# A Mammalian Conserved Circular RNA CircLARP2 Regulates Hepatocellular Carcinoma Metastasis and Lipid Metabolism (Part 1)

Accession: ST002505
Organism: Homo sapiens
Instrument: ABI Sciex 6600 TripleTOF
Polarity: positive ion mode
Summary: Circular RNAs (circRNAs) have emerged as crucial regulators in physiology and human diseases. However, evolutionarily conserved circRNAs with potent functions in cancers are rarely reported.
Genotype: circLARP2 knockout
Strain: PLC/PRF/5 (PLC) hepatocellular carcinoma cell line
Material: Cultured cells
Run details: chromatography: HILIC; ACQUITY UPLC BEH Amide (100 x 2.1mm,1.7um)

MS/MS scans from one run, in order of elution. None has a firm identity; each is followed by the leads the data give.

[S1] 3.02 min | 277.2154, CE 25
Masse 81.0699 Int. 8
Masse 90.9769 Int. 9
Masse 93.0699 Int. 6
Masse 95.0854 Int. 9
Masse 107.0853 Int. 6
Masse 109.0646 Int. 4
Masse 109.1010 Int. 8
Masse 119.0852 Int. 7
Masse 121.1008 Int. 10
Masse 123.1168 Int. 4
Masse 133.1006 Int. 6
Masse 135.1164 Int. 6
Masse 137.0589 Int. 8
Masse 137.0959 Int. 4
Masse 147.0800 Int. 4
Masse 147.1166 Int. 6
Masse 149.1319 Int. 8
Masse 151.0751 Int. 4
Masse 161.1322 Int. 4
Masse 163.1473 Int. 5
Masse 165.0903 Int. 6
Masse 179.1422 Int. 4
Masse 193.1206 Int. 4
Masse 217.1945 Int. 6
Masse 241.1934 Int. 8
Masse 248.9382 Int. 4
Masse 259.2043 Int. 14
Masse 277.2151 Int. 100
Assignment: The ion is C18H29O2+.
Peak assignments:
- 277.2151: C18H29O2+ precursor
- 217.1945: C16H25+ (loss of C2H4O2)
- 179.1422: C12H19O+ (loss of C6H10O)
- 165.0903: C10H13O2+ (loss of C8H16)
- 163.1473: C12H19+ (loss of C6H10O2)
- 161.1322: C12H17+ (loss of C6H12O2)
- 151.0751: C9H11O2+ (loss of C9H18)
- 149.1319: C11H17+ (loss of C7H12O2)
- 147.1166: C11H15+ (loss of C7H14O2)
- 147.0800: C10H11O+ (loss of C8H18O)
- 137.0959: C9H13O+ (loss of C9H16O)
- 137.0589: C8H9O2+ (loss of C10H20)
- 135.1164: C10H15+ (loss of C8H14O2)
- 133.1006: C10H13+ (loss of C8H16O2)
- 123.1168: C9H15+ (loss of C9H14O2)
- 121.1008: C9H13+ (loss of C9H16O2)
- 119.0852: C9H11+ (loss of C9H18O2)
- 109.1010: C8H13+ (loss of C10H16O2)
- 109.0646: C7H9O+ (loss of C11H20O)
- 107.0853: C8H11+ (loss of C10H18O2)
- 95.0854: C7H11+ (loss of C11H18O2)
- 93.0699: C7H9+ (loss of C11H20O2)
- 81.0699: C6H9+ (loss of C12H20O2)

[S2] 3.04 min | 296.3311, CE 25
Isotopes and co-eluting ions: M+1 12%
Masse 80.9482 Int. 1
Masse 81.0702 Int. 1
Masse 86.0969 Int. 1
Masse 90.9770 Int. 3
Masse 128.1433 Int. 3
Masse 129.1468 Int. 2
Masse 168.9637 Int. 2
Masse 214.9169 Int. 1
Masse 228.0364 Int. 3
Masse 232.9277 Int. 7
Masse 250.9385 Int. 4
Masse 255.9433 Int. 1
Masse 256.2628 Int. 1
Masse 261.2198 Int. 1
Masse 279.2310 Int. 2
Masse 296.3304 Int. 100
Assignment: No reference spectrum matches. No confident formula. Low-mass fragments fit 128.1433 C8H18N+, 86.0969 C5H12N+, 81.0702 C6H9+. Commonly read as 86.0969 (leucine or isoleucine immonium), though other structures fit.

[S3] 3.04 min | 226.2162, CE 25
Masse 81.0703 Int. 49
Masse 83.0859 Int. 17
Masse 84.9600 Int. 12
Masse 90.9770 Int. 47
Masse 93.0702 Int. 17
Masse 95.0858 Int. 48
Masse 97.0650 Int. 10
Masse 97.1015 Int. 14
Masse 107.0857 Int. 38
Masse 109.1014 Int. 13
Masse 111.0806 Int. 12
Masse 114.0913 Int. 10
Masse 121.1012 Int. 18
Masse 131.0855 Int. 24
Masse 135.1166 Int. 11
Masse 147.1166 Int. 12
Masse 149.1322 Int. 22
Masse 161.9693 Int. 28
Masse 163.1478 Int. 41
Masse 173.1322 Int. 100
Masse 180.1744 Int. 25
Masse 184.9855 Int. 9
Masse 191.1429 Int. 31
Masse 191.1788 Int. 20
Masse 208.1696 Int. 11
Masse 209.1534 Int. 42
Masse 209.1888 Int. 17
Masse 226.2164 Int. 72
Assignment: The ion is C14H28NO+. The spectrum may be mixed.
Peak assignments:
- 226.2164: C14H28NO+ precursor
- 191.1788: C14H23+ (loss of H2O + NH3)
- 180.1744: C12H22N+ (loss of C2H6O)
- 163.1478: C12H19+ (loss of C2H9NO)
- 149.1322: C11H17+ (loss of C3H11NO)
- 121.1012: C9H13+ (loss of C5H15NO)
- 114.0913: C6H12NO+ (loss of C8H16)
- 111.0806: C7H11O+ (loss of C7H17N)
- 109.1014: C8H13+ (loss of C6H15NO)
- 107.0857: C8H11+ (loss of C6H17NO)
- 97.1015: C7H13+ (loss of C7H15NO)
- 97.0650: C6H9O+ (loss of C8H19N)
- 95.0858: C7H11+ (loss of C7H17NO)
- 93.0702: C7H9+ (loss of C7H19NO)
- 83.0859: C6H11+ (loss of C8H17NO)
- 81.0703: C6H9+ (loss of C8H19NO)

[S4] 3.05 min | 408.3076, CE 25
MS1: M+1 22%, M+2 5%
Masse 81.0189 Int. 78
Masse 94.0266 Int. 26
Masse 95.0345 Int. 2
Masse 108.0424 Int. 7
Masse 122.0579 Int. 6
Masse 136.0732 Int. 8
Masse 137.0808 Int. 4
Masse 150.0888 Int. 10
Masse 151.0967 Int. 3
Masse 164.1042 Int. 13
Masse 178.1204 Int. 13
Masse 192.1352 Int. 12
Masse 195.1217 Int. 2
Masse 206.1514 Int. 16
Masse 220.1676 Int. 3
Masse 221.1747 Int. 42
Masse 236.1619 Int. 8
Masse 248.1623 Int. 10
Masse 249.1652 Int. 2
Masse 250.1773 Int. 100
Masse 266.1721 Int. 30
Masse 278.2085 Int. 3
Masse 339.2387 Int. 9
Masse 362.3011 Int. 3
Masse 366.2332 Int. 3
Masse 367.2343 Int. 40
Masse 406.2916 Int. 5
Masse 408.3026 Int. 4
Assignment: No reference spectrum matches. Candidate ion formulas, none certain: C22H43NNaO4+ (score 0.35, explains 87%).

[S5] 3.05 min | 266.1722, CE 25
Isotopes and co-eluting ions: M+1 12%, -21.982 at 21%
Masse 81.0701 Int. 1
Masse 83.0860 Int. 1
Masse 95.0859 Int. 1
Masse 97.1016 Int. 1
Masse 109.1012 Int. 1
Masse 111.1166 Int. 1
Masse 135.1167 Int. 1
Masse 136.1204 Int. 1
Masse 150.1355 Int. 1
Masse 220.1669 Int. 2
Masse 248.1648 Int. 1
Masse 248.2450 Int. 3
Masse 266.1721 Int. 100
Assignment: Tentative composition C13H25NNaO3+. This scan alone may not settle the call.
Peak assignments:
- 266.1721: C13H25NNaO3+ precursor
- 220.1669: C12H23NNaO+ (loss of CH2O2)
- 135.1167: C10H15+ (loss of C3H10NNaO3)
- 111.1166: C8H15+ (loss of C5H10NNaO3)
- 109.1012: C8H13+ (loss of C5H12NNaO3)
- 97.1016: C7H13+ (loss of C6H12NNaO3)
- 95.0859: C7H11+ (loss of C6H14NNaO3)
- 83.0860: C6H11+ (loss of C7H14NNaO3)
- 81.0701: C6H9+ (loss of C7H16NNaO3)

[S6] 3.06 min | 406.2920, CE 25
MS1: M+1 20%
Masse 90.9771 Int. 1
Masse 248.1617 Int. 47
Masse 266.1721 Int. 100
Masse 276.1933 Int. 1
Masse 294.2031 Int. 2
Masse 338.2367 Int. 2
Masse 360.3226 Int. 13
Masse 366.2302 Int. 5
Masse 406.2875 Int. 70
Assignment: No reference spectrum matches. No confident formula.

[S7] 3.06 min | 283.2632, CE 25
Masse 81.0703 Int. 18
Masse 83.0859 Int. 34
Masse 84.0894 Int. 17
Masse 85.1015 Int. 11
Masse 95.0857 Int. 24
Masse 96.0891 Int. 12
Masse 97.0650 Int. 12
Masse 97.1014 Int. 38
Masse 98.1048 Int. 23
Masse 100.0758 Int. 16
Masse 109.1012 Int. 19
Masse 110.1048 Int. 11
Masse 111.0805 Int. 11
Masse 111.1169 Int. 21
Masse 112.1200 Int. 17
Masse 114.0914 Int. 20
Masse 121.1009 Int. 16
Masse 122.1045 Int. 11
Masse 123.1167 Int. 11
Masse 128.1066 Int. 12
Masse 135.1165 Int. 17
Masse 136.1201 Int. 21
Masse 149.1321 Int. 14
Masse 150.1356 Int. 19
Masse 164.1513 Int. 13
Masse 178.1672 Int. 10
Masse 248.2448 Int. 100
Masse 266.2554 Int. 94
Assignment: C18H35O2+; most likely C18H34O2 as [M+H]+. No structure assigned. The spectrum may be mixed.

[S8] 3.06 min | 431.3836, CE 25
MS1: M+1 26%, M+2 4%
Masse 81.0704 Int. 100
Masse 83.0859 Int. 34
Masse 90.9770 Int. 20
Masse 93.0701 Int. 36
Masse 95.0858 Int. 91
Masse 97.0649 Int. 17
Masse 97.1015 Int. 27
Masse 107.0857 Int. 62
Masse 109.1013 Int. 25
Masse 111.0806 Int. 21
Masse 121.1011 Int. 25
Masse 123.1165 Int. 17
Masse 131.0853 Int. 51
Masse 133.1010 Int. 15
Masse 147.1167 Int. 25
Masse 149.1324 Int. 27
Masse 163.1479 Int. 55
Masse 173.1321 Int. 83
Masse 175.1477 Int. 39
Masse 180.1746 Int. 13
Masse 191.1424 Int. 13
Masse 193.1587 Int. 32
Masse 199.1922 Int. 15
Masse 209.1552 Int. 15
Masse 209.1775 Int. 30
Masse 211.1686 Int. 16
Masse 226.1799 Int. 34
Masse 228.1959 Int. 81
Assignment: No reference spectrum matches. Candidate ion formulas, none certain: C24H51N2O4+ (score 0.81, explains 97%). Assuming C24H51N2O4+: main product ions: 228.1959 C13H26NO2+, 226.1799 C13H24NO2+, 211.1686 C13H23O2+, 193.1587 C13H21O+, 191.1424 C13H19O+, 180.1746 C12H22N+, 175.1477 C13H19+, 173.1321 C13H17+, 163.1479 C12H19+, 149.1324 C11H17+, 147.1167 C11H15+, 133.1010 C10H13+, 131.0853 C10H11+, 123.1165 C9H15+, 121.1011 C9H13+, 111.0806 C7H11O+, 109.1013 C8H13+, 107.0857 C8H11+, 97.1015 C7H13+, 97.0649 C6H9O+, 95.0858 C7H11+, 93.0701 C7H9+, 83.0859 C6H11+, 81.0704 C6H9+.

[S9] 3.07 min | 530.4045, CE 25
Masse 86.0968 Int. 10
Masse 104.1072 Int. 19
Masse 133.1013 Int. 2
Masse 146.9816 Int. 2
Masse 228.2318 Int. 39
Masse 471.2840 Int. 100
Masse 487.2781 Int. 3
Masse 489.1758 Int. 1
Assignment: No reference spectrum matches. No confident formula. Low-mass fragments fit 104.1072 C5H14NO+, 86.0968 C5H12N+. Commonly read as 104.1072 (choline), though other structures fit. The spectrum may be mixed.

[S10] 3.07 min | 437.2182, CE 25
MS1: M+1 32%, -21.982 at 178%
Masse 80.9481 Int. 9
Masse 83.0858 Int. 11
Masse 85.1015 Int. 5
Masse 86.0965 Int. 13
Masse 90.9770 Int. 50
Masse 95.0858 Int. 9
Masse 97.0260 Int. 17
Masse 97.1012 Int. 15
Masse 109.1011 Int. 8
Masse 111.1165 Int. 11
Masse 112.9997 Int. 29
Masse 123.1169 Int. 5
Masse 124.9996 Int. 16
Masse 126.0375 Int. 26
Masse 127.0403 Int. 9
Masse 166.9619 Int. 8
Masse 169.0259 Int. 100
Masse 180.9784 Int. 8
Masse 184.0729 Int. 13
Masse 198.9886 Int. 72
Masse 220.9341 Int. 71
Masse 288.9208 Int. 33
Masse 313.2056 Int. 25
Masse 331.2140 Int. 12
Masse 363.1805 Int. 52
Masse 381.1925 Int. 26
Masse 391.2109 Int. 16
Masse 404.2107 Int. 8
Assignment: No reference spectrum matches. No confident formula. Low-mass fragments fit 123.1169 C9H15+, 111.1165 C8H15+, 109.1011 C8H13+, 97.1012 C7H13+, 95.0858 C7H11+, 86.0965 C5H12N+, 85.1015 C6H13+, 83.0858 C6H11+.

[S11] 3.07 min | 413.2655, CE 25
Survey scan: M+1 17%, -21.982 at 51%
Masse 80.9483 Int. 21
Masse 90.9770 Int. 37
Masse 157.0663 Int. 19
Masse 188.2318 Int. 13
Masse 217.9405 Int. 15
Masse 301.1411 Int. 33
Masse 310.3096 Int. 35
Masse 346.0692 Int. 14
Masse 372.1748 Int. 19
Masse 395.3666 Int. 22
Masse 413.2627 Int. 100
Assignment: Tentative composition C21H42KO5+. Another ion of the same compound would help confirm this.

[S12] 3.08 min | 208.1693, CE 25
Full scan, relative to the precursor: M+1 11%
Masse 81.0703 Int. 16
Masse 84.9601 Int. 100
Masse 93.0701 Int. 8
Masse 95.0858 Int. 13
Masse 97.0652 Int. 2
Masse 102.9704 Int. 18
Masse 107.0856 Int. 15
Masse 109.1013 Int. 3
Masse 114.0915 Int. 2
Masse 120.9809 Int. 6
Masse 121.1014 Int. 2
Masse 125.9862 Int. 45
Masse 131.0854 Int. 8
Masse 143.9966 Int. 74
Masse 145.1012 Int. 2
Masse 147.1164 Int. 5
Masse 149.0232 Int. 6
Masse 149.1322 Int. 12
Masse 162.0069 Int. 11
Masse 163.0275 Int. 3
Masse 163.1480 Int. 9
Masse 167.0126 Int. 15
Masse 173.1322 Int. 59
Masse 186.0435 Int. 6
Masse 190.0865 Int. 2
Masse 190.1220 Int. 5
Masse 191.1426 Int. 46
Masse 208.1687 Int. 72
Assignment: Tentative composition C13H22NO+. Much of the strong signal is not assigned to this ion.

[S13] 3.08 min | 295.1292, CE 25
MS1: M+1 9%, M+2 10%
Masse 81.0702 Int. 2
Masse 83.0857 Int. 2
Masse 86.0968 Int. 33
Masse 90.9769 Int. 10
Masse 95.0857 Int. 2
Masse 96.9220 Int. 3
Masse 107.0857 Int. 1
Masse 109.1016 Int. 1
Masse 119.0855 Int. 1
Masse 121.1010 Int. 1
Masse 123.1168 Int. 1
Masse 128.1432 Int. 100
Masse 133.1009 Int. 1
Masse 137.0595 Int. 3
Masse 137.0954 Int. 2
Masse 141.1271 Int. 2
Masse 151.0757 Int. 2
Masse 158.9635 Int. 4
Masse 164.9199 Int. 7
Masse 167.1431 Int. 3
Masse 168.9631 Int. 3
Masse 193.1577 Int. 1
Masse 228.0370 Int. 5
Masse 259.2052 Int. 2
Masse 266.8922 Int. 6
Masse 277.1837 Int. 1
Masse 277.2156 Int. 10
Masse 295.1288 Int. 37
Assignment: C15H23N2S2+; most likely C15H22N2S2 as [M+H]+. No structure assigned.
Peak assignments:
- 295.1288: C15H23N2S2+ precursor
- 128.1432: C8H18N+ (loss of C7H5NS2)
- 86.0968: C5H12N+
Chance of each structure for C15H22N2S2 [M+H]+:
- CC(C)N(CCSc1nc2ccccc2s1)C(C)C (in silico), p=0.15
- N-(1,3-benzothiazol-2-ylsulfanyl)-N-butylbutan-1-amine, CCCCN(CCCC)Sc1nc2ccccc2s1, p=0.04
- something else, p=0.81

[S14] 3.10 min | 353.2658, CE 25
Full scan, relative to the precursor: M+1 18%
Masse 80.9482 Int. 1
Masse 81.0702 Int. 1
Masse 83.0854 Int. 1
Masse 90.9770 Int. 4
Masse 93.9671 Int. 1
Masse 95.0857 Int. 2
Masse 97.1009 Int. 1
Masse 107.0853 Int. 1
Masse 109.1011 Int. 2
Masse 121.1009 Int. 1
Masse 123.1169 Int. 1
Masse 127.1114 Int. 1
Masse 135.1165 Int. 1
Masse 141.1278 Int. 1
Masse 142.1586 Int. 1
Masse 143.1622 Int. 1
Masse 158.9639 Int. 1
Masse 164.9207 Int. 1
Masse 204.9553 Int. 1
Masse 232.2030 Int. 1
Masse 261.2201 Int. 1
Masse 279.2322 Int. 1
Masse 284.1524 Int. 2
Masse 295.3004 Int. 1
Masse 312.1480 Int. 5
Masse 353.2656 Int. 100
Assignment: Tentative composition C19H38NaO4+. The call may need more than this one scan.

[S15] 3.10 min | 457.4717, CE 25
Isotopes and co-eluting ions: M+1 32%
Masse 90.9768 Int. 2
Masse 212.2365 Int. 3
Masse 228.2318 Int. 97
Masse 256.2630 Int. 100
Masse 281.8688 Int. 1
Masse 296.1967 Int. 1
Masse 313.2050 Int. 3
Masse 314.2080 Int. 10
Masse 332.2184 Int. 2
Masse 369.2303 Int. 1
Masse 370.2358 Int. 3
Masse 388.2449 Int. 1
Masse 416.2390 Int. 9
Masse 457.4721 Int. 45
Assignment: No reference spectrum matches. Candidate ion formulas, none certain: C28H61N2O2+ (score 0.84, explains 52%). Top candidate: [M+H]+ of C28H60N2O2. Assuming C28H61N2O2+: fragments: 256.2630 C16H34NO+, 228.2318 C14H30NO+.

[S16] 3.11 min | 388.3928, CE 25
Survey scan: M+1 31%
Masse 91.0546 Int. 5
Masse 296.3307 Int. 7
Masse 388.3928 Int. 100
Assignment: [M]+ of C27H50N: N-Benzyldimethylstearyl ammonium, CCCCCCCCCCCCCCCCCC[N+](C)(C)Cc1ccccc1, or an isomer much like it. Likely class: Benzene and substituted derivatives.
Peak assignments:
- 388.3928: C27H50N+ precursor
- 296.3307: C20H42N+ (loss of C7H8)
- 91.0546: C7H7+
Chance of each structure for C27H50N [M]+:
- N-Benzyldimethylstearyl ammonium, CCCCCCCCCCCCCCCCCC[N+](C)(C)Cc1ccccc1, p=0.97
- something else, p=0.03

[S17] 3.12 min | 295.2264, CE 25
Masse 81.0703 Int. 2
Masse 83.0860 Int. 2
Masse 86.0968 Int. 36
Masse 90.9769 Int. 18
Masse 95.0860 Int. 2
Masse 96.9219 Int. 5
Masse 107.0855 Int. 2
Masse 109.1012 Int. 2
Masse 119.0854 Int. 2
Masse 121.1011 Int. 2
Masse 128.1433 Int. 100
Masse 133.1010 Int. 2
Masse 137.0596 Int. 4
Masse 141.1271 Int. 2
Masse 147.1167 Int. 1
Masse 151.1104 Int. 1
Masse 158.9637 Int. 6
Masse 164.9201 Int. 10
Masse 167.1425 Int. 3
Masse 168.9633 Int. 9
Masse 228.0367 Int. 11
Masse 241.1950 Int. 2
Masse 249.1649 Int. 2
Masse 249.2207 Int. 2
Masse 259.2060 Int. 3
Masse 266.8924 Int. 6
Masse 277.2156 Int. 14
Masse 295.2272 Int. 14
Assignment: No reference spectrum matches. No confident formula. Low-mass fragments fit 128.1433 C8H18N+, 86.0968 C5H12N+. Commonly read as 86.0968 (leucine or isoleucine immonium), though other structures fit. The spectrum may be mixed.

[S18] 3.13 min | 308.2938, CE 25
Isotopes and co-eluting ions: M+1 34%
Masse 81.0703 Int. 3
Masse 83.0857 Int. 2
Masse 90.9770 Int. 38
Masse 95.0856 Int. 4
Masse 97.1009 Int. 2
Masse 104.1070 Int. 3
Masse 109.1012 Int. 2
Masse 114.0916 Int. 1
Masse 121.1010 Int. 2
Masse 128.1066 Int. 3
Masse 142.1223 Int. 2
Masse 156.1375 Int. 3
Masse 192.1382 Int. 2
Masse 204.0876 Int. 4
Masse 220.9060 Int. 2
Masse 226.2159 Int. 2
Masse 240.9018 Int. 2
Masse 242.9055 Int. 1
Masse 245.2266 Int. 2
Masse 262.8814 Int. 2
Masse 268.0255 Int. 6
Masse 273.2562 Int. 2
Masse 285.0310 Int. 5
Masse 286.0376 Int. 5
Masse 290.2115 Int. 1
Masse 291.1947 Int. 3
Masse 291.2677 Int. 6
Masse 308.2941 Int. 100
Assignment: Tentative composition C20H38NO+.

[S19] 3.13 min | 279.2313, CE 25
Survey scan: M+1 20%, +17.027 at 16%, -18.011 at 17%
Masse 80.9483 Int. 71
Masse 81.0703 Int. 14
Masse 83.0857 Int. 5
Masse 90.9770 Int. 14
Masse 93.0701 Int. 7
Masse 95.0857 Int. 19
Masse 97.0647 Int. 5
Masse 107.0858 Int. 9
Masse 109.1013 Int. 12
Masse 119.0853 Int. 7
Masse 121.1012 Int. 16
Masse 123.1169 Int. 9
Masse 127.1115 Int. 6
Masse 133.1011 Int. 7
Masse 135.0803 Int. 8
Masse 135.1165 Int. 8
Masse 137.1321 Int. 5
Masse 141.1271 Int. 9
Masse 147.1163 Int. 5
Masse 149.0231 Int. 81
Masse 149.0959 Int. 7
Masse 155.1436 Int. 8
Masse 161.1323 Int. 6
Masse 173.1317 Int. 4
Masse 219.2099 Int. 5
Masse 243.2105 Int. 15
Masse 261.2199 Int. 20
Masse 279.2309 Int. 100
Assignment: The ion is C18H31O2+.
